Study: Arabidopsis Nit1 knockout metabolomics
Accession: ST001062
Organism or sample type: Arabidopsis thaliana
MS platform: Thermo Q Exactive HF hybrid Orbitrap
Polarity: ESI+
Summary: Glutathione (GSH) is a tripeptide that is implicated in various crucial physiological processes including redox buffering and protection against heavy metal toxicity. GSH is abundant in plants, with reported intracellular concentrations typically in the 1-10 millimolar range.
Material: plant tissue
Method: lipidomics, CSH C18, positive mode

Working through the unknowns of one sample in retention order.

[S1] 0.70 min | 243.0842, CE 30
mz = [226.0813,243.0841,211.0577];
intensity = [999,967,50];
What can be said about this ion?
Ranked ion formulas (unconfirmed): C15H15OS+ 0.66.

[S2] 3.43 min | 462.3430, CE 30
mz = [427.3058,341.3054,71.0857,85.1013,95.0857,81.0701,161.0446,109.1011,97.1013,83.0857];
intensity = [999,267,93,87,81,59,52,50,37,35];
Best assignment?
Ion formula probably C24H48NO7+.
Peak formulas, by exact mass: 427.3058 C24H43O6+ (H2O + NH3 lost); 341.3054 C21H41O3+; 161.0446 C6H9O5+; 109.1011 C8H13+; 95.0857 C7H11+; 85.1013 C6H13+; 81.0701 C6H9+; 71.0857 C5H11+

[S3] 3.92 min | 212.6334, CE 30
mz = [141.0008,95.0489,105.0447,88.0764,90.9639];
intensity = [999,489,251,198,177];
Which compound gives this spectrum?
No confident match or formula.

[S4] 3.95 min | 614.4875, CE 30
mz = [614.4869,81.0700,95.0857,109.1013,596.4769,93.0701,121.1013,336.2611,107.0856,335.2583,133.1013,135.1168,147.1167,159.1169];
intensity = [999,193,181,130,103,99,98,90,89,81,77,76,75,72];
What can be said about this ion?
Ion formula probably C39H65O5+.

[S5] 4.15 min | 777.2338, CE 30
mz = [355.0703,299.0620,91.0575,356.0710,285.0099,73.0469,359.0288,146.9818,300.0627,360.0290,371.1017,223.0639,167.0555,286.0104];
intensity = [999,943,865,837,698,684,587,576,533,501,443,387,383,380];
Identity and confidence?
Likely siloxane background ion.

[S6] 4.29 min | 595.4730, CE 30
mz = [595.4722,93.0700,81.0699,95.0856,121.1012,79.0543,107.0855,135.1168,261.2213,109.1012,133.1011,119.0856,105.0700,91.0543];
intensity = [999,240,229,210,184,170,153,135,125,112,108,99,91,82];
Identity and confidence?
Ion formula probably C39H63O4+.
Peak formulas, by exact mass: 595.4722 C39H63O4+ (precursor); 261.2213 C18H29O+; 135.1168 C10H15+; 133.1011 C10H13+; 119.0856 C9H11+; 109.1012 C8H13+; 107.0855 C8H11+; 105.0700 C8H9+; 95.0856 C7H11+; 93.0700 C7H9+; 91.0543 C7H7+; 81.0699 C6H9+; 79.0543 C6H7+

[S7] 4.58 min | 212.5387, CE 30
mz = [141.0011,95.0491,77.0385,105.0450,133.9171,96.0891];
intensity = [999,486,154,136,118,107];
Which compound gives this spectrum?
Not annotated. The spectrum may be mixed.

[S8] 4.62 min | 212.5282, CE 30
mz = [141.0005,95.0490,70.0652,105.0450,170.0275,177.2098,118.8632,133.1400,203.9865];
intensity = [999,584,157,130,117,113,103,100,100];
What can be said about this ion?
No annotation. The spectrum may be mixed.
